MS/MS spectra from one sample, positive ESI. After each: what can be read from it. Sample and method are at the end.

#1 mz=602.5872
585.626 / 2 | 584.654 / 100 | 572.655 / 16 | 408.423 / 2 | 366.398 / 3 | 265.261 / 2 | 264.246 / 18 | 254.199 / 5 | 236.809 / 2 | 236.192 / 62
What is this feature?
Best ion formula, uncertain: C40H76NO2+. This scan alone may not settle the call. Much of the strong signal is not assigned to this ion. It comes off at 61.8 min.

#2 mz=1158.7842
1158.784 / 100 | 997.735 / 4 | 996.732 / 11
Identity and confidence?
Tentatively CCCCCCCCCCCCCC=CC(O)C(COC1OC(CO)C(O)C(OC2OC(CO)C(O)C(O)C2O)C1OC1OC(CO)C(O)C(O)C1O)NC(=O)CCCCCCCCCCCCCCCCCCCCCCC or a related isomer (C60H113NO18, [M+Na]+). Class: Sphingolipids. Confidence 0.52. It comes off at 61.5 min.
Possible structures for C60H113NO18 [M+Na]+ (probability): CCCCCCCCCCCCCC=CC(O)C(COC1OC(CO)C(O)C(OC2OC(CO)C(O)C(O)C2O)C1OC1OC(CO)C(O)C(O)C1O)NC(=O)CCCCCCCCCCCCCCCCCCCCCCC (0.33) | CCCCCCCCCCCCCC=CC(O)C(COC1OC(COC2OC(CO)C(OC3OC(CO)C(O)C(O)C3O)C(O)C2O)C(O)C(O)C1O)NC(=O)CCCCCCCCCCCCCCCCCCCCCCC (0.09) | CCCCCCCCCCCCCC=CC(O)C(COC1OC(CO)C(OC2OC(CO)C(OC3OC(CO)C(O)C(O)C3O)C(O)C2O)C(O)C1O)NC(=O)CCCCCCCCCCCCCCCCCCCCCCC (0.07) | iGb3Cer d18:1/24:0, CCCCCCCCCCCCCC=CC(O)C(COC1OC(CO)C(OC2OC(CO)C(O)C(OC3OC(CO)C(O)C(O)C3O)C2O)C(O)C1O)NC(=O)CCCCCCCCCCCCCCCCCCCCCCC (0.05) | something else (0.46)
Assigned peaks: 996.732 C54H103NNaO13+ | 1158.784 precursor

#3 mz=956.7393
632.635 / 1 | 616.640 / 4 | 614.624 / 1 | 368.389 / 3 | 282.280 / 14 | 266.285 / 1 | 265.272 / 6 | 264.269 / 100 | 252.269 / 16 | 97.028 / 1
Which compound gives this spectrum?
Tentatively the lipid Hex2Cer 42:1;O2 (C54H103NO13, [M+H-H2O]+). Confidence 0.67. It comes off at 62.4 min.
Assigned peaks: 252.269 C17H34N+ | 264.269 C18H34N+ | 282.280 C18H36NO+ | 616.640 C42H82NO+

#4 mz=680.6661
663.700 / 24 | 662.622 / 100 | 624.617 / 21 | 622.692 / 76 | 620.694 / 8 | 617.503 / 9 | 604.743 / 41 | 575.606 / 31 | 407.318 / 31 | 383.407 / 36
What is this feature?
Reads as inorganic or metal-containing ion. Confidence 0.65. It comes off at 63.9 min.

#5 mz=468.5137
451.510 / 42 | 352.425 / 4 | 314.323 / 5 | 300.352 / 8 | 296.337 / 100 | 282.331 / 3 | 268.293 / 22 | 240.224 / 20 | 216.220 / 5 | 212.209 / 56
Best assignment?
Best ion formula, uncertain: C31H66NO+. This scan alone may not settle the call. Much of the strong signal is not assigned to this ion. It comes off at 61.9 min.

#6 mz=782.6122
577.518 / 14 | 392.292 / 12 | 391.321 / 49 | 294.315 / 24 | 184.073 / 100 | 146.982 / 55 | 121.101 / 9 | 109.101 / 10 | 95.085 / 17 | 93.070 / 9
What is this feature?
By mass alone: 121.101 C9H13+, 109.101 C8H13+, 95.085 C7H11+, 93.070 C7H9+. Formula: undetermined. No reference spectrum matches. It comes off at 63.0 min.

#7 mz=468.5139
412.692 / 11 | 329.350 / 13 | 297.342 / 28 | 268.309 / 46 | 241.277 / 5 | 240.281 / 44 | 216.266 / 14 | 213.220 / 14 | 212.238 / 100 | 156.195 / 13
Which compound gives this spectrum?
Best ion formula, uncertain: C31H66NO+. Confidence 0.80. It comes off at 63.1 min.
Assigned peaks: 212.238 C14H30N+ | 213.220 C14H29O+

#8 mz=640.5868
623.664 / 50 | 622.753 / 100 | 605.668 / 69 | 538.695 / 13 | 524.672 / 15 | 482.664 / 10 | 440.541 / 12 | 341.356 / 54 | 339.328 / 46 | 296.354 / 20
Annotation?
Best ion formula, uncertain: C39H78NO5+. Much of the strong signal is not assigned to this ion. It comes off at 63.5 min.

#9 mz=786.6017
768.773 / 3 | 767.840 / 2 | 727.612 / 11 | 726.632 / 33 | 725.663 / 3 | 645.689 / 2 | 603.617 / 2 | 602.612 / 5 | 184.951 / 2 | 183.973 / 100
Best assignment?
Best ion formula, uncertain: C44H85NO8P+. Much of the strong signal is not assigned to this ion. It comes off at 62.4 min.

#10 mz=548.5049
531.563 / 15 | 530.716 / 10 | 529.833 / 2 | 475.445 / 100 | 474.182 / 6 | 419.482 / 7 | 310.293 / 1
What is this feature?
Best ion formula, uncertain: C35H66NO3+. This scan alone may not settle the call. Much of the strong signal is not assigned to this ion. It comes off at 62.2 min.

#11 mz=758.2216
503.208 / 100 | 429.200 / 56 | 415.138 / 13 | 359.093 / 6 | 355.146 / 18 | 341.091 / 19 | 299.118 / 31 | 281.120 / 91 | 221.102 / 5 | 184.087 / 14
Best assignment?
Reads as siloxane background ion. This scan alone may not settle the call. Confidence 0.93. It comes off at 63.4 min.

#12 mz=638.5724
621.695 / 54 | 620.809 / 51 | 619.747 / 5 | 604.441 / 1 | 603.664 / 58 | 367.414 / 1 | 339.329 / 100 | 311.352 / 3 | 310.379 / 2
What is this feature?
Best ion formula, uncertain: C39H76NO5+. This scan alone may not settle the call. Much of the strong signal is not assigned to this ion. It comes off at 61.5 min.

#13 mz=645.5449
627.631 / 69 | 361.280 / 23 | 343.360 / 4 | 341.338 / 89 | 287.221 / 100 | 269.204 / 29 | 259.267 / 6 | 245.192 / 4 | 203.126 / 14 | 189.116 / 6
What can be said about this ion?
Composition C41H73O5+; not identified further. This scan alone may not settle the call. It comes off at 61.6 min.

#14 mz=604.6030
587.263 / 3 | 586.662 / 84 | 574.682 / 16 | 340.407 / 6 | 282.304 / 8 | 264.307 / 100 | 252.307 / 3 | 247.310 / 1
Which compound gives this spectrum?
Composition C40H78NO2+; not identified further. This scan alone may not settle the call. Much of the strong signal is not assigned to this ion. It comes off at 63.7 min.

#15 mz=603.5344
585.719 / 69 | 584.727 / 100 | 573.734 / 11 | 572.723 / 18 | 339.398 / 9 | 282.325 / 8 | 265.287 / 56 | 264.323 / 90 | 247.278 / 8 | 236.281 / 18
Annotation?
Best ion formula, uncertain: C39H71O4+. Much of the strong signal is not assigned to this ion. It comes off at 61.6 min.

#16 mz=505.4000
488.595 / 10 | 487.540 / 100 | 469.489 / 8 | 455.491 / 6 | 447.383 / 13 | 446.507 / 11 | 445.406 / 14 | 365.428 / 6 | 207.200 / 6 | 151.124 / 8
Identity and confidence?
Best ion formula, uncertain: C30H53N2O4+. This scan alone may not settle the call. Much of the strong signal is not assigned to this ion. It comes off at 62.0 min.

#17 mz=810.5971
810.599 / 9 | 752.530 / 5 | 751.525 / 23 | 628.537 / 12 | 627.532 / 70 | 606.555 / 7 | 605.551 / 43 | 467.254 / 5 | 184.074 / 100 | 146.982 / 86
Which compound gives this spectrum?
Best ion formula, uncertain: C44H86NNaO8P+. This scan alone may not settle the call. Confidence 0.89. It comes off at 62.9 min.
Assigned peaks: 146.982 C2H5NaO4P+ | 467.254 C23H41NaO6P+ | 605.551 C39H73O4+ | 751.525 C41H77NaO8P+ (C3H9N lost) | 810.599 precursor

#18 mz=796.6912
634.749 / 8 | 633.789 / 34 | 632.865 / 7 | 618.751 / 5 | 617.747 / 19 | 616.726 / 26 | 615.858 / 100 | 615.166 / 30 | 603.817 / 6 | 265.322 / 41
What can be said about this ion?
Best ion formula, uncertain: C48H92NO7+. The selected precursor is its M+2 isotope peak. It comes off at 63.4 min.

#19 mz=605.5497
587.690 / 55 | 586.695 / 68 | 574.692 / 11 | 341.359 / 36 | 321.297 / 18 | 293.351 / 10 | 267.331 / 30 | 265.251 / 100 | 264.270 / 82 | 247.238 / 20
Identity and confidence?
Best ion formula, uncertain: C39H73O4+. Much of the strong signal is not assigned to this ion. It comes off at 63.5 min.

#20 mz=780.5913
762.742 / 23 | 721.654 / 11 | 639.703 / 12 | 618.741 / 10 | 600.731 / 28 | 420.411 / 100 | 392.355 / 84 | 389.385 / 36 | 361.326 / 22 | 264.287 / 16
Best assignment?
Best ion formula, uncertain: C45H83NO7P+. Much of the strong signal is not assigned to this ion. It comes off at 62.3 min.

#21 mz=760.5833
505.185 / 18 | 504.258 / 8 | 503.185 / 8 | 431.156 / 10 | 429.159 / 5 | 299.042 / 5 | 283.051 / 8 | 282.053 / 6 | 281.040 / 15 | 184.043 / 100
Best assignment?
Best ion formula, uncertain: C42H83NO8P+. Class: Glycerophospholipids. Confidence 0.61. It comes off at 63.3 min.

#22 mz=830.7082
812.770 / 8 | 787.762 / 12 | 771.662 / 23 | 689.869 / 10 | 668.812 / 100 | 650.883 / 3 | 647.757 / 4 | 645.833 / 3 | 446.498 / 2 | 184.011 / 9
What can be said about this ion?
Best ion formula, uncertain: C48H96NO9+. This scan alone may not settle the call. Much of the strong signal is not assigned to this ion. It comes off at 62.5 min.

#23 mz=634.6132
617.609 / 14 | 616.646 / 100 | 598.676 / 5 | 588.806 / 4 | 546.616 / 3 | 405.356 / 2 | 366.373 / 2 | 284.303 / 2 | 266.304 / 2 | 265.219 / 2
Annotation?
Composition C41H80NO3+; not identified further. This scan alone may not settle the call. Much of the strong signal is not assigned to this ion. It comes off at 62.8 min.

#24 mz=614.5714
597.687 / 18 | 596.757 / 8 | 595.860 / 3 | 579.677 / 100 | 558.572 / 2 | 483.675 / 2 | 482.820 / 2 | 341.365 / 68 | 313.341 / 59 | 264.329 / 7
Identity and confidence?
Composition C37H76NO5+; not identified further. This scan alone may not settle the call. Much of the strong signal is not assigned to this ion. It comes off at 63.3 min.

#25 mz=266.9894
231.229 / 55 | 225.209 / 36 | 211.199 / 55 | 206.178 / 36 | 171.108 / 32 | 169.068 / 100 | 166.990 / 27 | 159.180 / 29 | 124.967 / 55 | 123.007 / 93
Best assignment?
Reads as inorganic or metal-containing ion. This scan alone may not settle the call. Confidence 0.78. It comes off at 63.2 min.

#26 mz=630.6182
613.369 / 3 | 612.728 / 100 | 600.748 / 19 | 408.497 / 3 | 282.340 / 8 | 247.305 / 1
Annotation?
Composition C42H80NO2+; not identified further. This scan alone may not settle the call. Much of the strong signal is not assigned to this ion. It comes off at 63.7 min.

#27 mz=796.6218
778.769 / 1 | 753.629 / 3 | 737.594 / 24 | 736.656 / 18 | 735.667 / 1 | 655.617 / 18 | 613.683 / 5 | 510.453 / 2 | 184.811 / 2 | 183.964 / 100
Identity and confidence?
Likely formula C46H88NO8P ([M+H-H2O]+, ion C46H87NO7P+). Confidence 0.74. It comes off at 62.2 min.
Assigned peaks: 183.964 C2H3NO7P+ | 655.617 C41H84O3P+

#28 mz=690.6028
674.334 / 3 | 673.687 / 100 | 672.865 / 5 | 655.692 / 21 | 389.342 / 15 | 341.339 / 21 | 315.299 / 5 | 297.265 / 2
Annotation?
Best ion formula, uncertain: C43H80NO5+. Much of the strong signal is not assigned to this ion. It comes off at 63.3 min.

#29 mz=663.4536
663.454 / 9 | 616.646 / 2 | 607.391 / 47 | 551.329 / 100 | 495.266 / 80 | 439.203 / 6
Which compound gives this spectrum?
Likely Tris(2,4-di-tert-butylphenyl)phosphate, CC(C)(C)c1ccc(OP(=O)(Oc2ccc(C(C)(C)C)cc2C(C)(C)C)Oc2ccc(C(C)(C)C)cc2C(C)(C)C)c(C(C)(C)C)c1 (C42H63O4P, [M+H]+). Class: Organic phosphoric acids and derivatives. Confidence 0.80. It comes off at 62.6 min.
Possible structures for C42H63O4P [M+H]+ (probability): Tris(2,4-di-tert-butylphenyl)phosphate, CC(C)(C)c1ccc(OP(=O)(Oc2ccc(C(C)(C)C)cc2C(C)(C)C)Oc2ccc(C(C)(C)C)cc2C(C)(C)C)c(C(C)(C)C)c1 (0.80) | tris(3,5-ditert-butylphenyl) phosphate, CC(C)(C)c1cc(OP(=O)(Oc2cc(C(C)(C)C)cc(C(C)(C)C)c2)Oc2cc(C(C)(C)C)cc(C(C)(C)C)c2)cc(C(C)(C)C)c1 (0.04) | something else (0.16)
Assigned peaks: 439.203 C26H32O4P+ | 495.266 C30H40O4P+ | 551.329 C34H48O4P+ | 607.391 C38H56O4P+ (C4H8 lost) | 663.454 precursor

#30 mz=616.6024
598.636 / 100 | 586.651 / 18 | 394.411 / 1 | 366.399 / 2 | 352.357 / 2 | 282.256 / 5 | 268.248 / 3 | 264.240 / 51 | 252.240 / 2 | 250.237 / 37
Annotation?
Composition C41H78NO2+; not identified further. This scan alone may not settle the call. Much of the strong signal is not assigned to this ion. It comes off at 62.8 min.

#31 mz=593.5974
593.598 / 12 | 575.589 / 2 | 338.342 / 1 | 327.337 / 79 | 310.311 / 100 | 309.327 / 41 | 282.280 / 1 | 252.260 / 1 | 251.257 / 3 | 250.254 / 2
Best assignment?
Likely CCCCCCCCCCCCCCCCCC(=O)NCCNC(=O)CCCCCCCCCCCCCCCCC or a close isomer (C38H76N2O2, [M+H]+). Class: Fatty Acyls. Confidence 0.74. It comes off at 62.8 min.
Possible structures for C38H76N2O2 [M+H]+ (probability): CCCCCCCCCCCCCCCCCC(=O)NCCNC(=O)CCCCCCCCCCCCCCCCC (0.74) | something else (0.26)
Assigned peaks: 309.327 C20H41N2+ | 310.311 C20H40NO+ | 327.337 C20H43N2O+ | 593.598 precursor

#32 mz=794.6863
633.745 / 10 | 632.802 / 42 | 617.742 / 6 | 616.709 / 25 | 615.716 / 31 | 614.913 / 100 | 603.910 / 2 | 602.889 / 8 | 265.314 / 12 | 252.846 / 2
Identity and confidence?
Composition C48H92NO7+; not identified further. This scan alone may not settle the call. Much of the strong signal is not assigned to this ion. It comes off at 63.4 min.

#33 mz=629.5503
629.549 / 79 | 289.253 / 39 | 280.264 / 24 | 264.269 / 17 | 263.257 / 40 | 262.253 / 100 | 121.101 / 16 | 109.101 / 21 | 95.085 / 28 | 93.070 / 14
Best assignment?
By mass alone: 121.101 C9H13+, 109.101 C8H13+, 95.085 C7H11+, 93.070 C7H9+. Formula: undetermined. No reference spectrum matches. It comes off at 62.7 min.

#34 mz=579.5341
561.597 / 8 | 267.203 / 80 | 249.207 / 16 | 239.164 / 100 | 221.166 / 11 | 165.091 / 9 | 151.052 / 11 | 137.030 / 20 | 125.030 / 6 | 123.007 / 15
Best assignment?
Composition C37H71O4+; not identified further. This scan alone may not settle the call. It comes off at 63.3 min.

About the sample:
Organism: Homo sapiens
Mass spectrometer: LTQ Orbitrap Velos
Run details: method: lipidomics LC-MS/MS, positive mode, HSS T3, LTQ Orbitrap Velos; material: primary lung fibroblasts; time: 0 h; treatment: icMERS-CoV infection
Study: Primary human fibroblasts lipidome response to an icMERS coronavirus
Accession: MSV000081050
